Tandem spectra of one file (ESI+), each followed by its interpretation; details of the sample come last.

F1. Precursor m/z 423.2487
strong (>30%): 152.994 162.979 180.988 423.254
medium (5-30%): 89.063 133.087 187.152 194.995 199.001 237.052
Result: Best ion formula, uncertain: C20H40O7P+. A better scan would help confirm this. Retention 6.6 min.

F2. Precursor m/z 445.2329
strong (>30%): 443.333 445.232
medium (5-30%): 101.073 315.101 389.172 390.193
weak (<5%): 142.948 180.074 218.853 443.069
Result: Best ion formula, uncertain: C20H39NaO7P+. A better scan would help confirm this. Retention 6.6 min.

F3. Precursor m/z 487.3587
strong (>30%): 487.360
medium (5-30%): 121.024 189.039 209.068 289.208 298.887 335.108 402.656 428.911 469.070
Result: Best ion formula, uncertain: C25H52NaO7+. This ion alone may not settle the call. Retention 6.7 min.

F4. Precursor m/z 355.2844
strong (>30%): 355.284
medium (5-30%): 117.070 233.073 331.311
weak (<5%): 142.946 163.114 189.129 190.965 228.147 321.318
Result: Composition C21H39O4+; not identified further. A better scan would help confirm this. Retention 6.7 min.

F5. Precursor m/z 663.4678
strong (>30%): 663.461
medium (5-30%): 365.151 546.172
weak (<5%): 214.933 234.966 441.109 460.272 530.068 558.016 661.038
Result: Best ion formula, uncertain: C33H68NaO11+. This ion alone may not settle the call. Retention 6.7 min.

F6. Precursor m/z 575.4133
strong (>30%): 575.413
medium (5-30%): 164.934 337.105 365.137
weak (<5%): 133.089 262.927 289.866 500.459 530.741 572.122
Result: Composition C29H60NaO9+; not identified further. This ion alone may not settle the call. Retention 6.7 min.

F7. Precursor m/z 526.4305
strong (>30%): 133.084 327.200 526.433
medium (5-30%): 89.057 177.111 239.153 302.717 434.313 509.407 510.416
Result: Best ion formula, uncertain: C27H60NO8+. (p = 0.59). Retention 6.8 min.
Assigned peaks: m/z 239.153 C13H21NO3+•; m/z 327.200 C14H31O8+; m/z 526.433 C27H60NO8+ (precursor)

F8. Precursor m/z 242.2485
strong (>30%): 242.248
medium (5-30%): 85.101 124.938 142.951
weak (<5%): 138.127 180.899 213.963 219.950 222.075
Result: Best ion formula, uncertain: C15H32NO+. A better scan would help confirm this. Retention 6.8 min.

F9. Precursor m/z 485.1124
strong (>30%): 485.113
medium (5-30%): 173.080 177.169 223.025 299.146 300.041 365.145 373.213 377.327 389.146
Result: Composition C23H21F3N2NaO3S+; not identified further. This ion alone may not settle the call. Retention 6.9 min.

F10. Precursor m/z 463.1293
strong (>30%): 223.065 225.045 299.068
medium (5-30%): 224.063 226.045 267.001 297.080 300.058 301.054 355.072
Result: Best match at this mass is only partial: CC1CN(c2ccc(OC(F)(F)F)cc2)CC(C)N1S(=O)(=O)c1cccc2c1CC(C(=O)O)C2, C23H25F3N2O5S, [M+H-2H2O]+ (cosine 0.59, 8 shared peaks). Retention 6.9 min.

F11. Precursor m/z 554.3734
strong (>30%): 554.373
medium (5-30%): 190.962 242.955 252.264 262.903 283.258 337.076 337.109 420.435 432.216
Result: Unassigned. Retention 7.0 min.

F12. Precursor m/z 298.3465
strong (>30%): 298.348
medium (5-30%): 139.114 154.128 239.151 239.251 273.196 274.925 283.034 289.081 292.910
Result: Best ion formula, uncertain: C20H44N+. A better scan would help confirm this. Retention 7.0 min.

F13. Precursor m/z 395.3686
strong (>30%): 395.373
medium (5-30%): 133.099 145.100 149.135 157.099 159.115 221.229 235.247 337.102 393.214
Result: Small ions: 145.100 C11H13+. Retention 7.0 min.

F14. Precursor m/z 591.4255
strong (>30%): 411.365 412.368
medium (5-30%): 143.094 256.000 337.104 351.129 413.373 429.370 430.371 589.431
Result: Likely formula C35H58O7 ([M+H]+, ion C35H59O7+). Retention 7.1 min.

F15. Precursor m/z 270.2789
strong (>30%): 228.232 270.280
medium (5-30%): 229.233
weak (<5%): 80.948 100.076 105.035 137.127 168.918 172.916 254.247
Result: Best ion formula, uncertain: C17H36NO+. (p = 0.87). Retention 7.2 min.
Possible structures for C17H35NO [M+H]+ (probability): N-(propan-2-yl)tetradecanamide, CCCCCCCCCCCCCC(=O)NC(C)C 0.13; 12-methyl-N-propan-2-yltridecanamide, CC(C)CCCCCCCCCCC(=O)NC(C)C 0.04; not listed 0.83
Assigned peaks: m/z 100.076 C5H10NO+; m/z 228.232 C14H30NO+; m/z 254.247 C16H32NO+; m/z 270.280 C17H36NO+ (precursor)

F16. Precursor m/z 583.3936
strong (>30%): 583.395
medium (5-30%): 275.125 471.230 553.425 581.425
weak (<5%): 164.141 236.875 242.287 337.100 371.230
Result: Best ion formula, uncertain: C34H56NaO6+. This ion alone may not settle the call. Retention 7.2 min.

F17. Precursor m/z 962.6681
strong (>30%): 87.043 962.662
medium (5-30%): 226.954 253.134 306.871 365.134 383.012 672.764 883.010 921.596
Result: Small ions: 87.043 C4H7O2+. Retention 7.3 min.

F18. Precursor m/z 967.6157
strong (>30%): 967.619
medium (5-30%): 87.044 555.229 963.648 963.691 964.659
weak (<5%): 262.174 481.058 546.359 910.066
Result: Small ions: 87.044 C4H7O2+. Retention 7.3 min.

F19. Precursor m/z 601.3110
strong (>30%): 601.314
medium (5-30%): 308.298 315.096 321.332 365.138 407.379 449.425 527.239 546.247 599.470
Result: Composition C28H51NaO10P+; not identified further. A better scan would help confirm this. Retention 7.3 min.

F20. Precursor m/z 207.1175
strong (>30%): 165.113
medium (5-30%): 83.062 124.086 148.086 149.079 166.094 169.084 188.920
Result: Unknown. Retention 7.4 min.

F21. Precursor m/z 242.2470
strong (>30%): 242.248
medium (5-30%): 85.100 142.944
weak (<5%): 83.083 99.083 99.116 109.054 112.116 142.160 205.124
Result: Best ion formula, uncertain: C15H32NO+. Retention 7.5 min.

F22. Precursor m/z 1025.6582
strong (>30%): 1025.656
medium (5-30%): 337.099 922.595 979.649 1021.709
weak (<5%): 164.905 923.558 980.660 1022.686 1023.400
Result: Precursor loses CH2O2 to 979.649. Retention 7.5 min.

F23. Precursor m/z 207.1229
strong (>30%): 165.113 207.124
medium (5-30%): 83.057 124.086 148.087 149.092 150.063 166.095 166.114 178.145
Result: Composition C10H15N4O+; not identified further. A better scan would help confirm this. Retention 7.5 min.

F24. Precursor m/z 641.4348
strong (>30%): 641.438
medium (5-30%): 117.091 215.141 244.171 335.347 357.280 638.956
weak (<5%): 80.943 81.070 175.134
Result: Small ions: 117.091 C6H13O2+, 81.070 C6H9+. Retention 7.6 min.

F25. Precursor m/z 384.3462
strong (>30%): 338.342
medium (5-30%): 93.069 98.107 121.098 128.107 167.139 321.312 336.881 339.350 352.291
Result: Likely formula C23H45NO3 ([M+H]+, ion C23H46NO3+). (p = 0.80). Retention 7.6 min.
Possible structures for C23H45NO3 [M+H]+ (probability): 2-amino-8-oxotricosanoic acid, CCCCCCCCCCCCCCCC(=O)CCCCCC(N)C(=O)O 0.14; not listed 0.86
Assigned peaks: m/z 93.069 C7H9+; m/z 128.107 C7H14NO+; m/z 338.342 C22H44NO+

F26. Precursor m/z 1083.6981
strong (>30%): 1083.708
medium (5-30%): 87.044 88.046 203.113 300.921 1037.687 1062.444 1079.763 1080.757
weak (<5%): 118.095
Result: Precursor loses CH2O2 to 1037.687. Small ions: 87.044 C4H7O2+. Retention 7.7 min.

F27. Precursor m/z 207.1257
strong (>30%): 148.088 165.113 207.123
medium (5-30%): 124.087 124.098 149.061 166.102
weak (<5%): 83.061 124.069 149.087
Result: Small ions: 83.061 C4H7N2+. Retention 7.7 min.

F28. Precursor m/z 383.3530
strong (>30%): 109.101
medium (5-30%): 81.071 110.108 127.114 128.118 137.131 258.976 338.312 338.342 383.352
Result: Best ion formula, uncertain: C24H47O3+. (p = 0.89). Retention 7.8 min.
Assigned peaks: m/z 109.101 C8H13+; m/z 137.131 C10H17+; m/z 383.352 C24H47O3+ (precursor)

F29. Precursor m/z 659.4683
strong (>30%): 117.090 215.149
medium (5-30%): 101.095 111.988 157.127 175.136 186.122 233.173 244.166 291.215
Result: Unassigned. Retention 7.8 min.

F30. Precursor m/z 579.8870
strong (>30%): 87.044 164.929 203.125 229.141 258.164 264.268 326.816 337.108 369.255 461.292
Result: Small ions: 87.044 C4H7O2+. Retention 7.8 min.

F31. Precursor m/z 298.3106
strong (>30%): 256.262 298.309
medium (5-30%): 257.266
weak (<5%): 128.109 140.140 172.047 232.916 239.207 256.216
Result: Likely formula C19H39NO ([M+H]+, ion C19H40NO+). Likely class: Fatty Acyls. A better scan would help confirm this. (p = 0.92). Retention 7.9 min.
Possible structures for C19H39NO [M+H]+ (probability): Palmitoylisopropylamide, CCCCCCCCCCCCCCCC(=O)NC(C)C 0.30; Hexadecanoic acid propylamide, CCCCCCCCCCCCCCCC(=O)NCCC 0.03; not listed 0.67
Assigned peaks: m/z 256.262 C16H34NO+; m/z 298.309 C19H40NO+ (precursor)

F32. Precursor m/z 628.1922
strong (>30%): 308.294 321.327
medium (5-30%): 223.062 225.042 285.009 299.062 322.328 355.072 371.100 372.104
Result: Likely siloxane background ion. A better scan would help confirm this. (p = 0.93). Retention 8.1 min.

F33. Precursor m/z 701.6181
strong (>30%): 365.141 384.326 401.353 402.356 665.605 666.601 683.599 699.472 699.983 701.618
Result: Likely formula C44H80N2O4 ([M+H]+, ion C44H81N2O4+). Retention 8.1 min.

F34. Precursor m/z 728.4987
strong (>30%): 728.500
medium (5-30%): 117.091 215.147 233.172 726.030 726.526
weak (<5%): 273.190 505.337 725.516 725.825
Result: Unknown. Retention 8.2 min.

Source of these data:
Sample origin: Homo sapiens
Mass spectrometer: maXis
Study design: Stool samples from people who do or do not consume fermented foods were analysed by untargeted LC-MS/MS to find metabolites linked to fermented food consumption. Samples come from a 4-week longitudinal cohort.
Material: feces
Data set: Danone fermentation study
